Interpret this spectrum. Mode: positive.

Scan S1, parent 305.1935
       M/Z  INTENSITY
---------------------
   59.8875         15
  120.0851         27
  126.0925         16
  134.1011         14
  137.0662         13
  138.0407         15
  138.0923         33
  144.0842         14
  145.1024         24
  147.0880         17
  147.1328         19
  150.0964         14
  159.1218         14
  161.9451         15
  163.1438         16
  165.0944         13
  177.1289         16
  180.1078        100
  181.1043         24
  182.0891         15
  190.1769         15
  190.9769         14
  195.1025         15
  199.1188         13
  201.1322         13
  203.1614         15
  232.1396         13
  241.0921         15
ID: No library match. No formula scored well. By mass alone: 138.0923 C8H12NO+. RT 7.5 min.

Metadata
Listed for the study as a whole: Homo sapiens, Rattus norvegicus
Mass spectrometer: maXis
Preparation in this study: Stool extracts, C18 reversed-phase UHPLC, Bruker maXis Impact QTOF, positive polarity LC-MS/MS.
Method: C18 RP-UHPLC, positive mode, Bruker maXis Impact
Material: stool
Project: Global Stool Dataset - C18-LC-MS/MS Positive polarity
